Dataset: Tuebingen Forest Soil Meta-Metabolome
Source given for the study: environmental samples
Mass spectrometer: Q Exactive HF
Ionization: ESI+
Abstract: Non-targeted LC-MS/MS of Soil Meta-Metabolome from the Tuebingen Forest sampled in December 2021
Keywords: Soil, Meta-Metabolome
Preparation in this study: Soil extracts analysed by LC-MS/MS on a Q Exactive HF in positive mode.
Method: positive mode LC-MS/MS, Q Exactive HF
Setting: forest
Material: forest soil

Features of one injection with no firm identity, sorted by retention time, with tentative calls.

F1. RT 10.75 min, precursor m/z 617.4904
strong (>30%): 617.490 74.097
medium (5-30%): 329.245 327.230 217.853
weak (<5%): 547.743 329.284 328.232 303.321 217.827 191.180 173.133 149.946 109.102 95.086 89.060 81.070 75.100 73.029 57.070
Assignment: Low-mass fragments fit 95.086 C7H11+, 89.060 C4H9O2+, 81.070 C6H9+, 74.097 C4H12N+, 73.029 C3H5O2+, 57.070 C4H9+.

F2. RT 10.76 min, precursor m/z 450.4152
strong (>30%): 89.060 74.097
medium (5-30%): 239.150 216.878 133.086 57.071 [C4H9+]
weak (<5%): 75.100 73.029 71.086
Assignment: Ion formula probably C25H56NO5+.

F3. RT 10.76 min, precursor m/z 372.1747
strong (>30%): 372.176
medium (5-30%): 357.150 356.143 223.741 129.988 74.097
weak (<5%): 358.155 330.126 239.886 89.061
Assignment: Candidate ion formulas, none certain: C20H26N3O2S+ 0.20. Low-mass fragments fit 74.097 C4H12N+.

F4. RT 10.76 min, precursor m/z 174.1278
strong (>30%): 174.128 [precursor]
medium (5-30%): 159.105 [C11H13N+•] 145.088 [C10H11N+•] 132.081 [C9H10N+] 118.066 [C8H8N+]
weak (<5%): 158.097 [C11H12N+] 148.097 146.095 144.081 [C10H10N+] 131.073 106.065 [C7H8N+] 96.043 91.061 81.070 [C6H9+] 73.029 69.071 [C5H9+] 59.997
Assignment: [M+H]+ of C12H15N, probably 2,2,4-Trimethyl-1,2-dihydroquinoline, CC1=CC(C)(C)Nc2ccccc21. Likely class: Quinolines and derivatives.
Structure candidates for C12H15N [M+H]+, most likely first: 2,2,4-Trimethyl-1,2-dihydroquinoline, CC1=CC(C)(C)Nc2ccccc21 (0.85) | not listed (0.15)

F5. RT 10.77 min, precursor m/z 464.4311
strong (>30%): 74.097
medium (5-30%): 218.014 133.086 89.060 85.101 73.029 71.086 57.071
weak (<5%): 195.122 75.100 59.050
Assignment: Low-mass fragments fit 133.086 C6H13O3+, 89.060 C4H9O2+, 85.101 C6H13+, 74.097 C4H12N+.

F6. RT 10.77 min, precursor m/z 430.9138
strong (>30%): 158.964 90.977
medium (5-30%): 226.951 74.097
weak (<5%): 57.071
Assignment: Likely salt cluster ion: C6H6O12Na7+.

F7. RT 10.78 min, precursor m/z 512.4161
strong (>30%): 133.086 [C6H13O3+] 89.060 [C4H9O2+] 74.097
medium (5-30%): 327.200 283.262 217.211 177.113 [C8H17O4+] 90.063 57.070 [C4H9+]
weak (<5%): 303.340 256.264 [C16H34NO+] 177.970 134.090 130.086 128.138 90.977 87.044 73.029 71.086
Assignment: Ion formula probably C26H58NO8+. Likely class: Organooxygen compounds.

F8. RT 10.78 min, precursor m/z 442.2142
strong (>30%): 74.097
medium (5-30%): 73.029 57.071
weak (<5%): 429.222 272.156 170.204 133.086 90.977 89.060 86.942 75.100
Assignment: Candidate ion formulas, none certain: C25H33NO4P+ 0.36. Low-mass fragments fit 74.097 C4H12N+.

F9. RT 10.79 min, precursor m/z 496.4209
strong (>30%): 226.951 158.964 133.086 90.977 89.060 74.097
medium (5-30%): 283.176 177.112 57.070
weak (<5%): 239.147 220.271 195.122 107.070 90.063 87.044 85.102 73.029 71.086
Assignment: Ion formula probably C26H58NO7+. Much of the strong signal is not assigned to this ion.

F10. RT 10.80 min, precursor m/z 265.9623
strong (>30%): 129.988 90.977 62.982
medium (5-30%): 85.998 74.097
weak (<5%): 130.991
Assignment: Likely inorganic or metal-containing ion.

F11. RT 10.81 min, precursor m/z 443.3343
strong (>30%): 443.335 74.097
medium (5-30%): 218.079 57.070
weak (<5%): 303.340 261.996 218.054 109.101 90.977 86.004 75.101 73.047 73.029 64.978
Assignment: Composition C23H48NaO6+; not identified further. This ion alone may not settle the call.

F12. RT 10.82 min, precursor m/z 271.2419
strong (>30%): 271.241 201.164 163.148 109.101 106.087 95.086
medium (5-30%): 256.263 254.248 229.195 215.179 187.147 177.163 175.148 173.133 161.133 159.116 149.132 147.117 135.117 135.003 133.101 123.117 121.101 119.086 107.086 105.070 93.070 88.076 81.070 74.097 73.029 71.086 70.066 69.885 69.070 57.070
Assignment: Losses from the precursor: C3H6 to 229.195, C4H8 to 215.179. Low-mass fragments fit 173.133 C13H17+, 163.148 C12H19+, 161.133 C12H17+, 147.117 C11H15+, 135.117 C10H15+, 133.101 C10H13+, 123.117 C9H15+, 121.101 C9H13+, 119.086 C9H11+, 109.101 C8H13+, 107.086 C8H11+, 105.070 C8H9+, 95.086 C7H11+, 93.070 C7H9+, 81.070 C6H9+, 71.086 C5H11+, 69.070 C5H9+.

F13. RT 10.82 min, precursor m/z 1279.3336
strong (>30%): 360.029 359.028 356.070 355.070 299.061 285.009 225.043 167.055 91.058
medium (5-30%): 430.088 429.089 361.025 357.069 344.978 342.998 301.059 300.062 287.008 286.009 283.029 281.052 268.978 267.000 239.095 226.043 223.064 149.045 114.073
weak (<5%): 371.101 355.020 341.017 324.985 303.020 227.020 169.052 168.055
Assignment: Likely siloxane background ion.

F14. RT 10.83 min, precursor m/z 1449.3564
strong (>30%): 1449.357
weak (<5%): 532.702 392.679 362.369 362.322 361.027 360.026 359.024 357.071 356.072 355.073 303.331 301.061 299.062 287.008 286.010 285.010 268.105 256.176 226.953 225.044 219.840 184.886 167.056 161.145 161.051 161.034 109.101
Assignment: Low-mass fragments fit 167.056 C6H7N4O2+, 109.101 C8H13+.

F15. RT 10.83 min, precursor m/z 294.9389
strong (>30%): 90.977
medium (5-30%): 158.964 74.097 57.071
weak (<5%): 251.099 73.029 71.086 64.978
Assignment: Likely inorganic or metal-containing ion.

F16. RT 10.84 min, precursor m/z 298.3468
strong (>30%): 298.347 [precursor]
medium (5-30%): 74.097 [C4H12N+]
weak (<5%): 253.196 217.069 217.043 211.149 205.171 197.133 162.997 155.086 145.101 133.101 75.100 73.029 71.086 [C5H11+] 57.070 [C4H9+]
Assignment: Composition C20H44N+; not identified further. Likely class: Organonitrogen compounds. This scan alone may not settle the call.
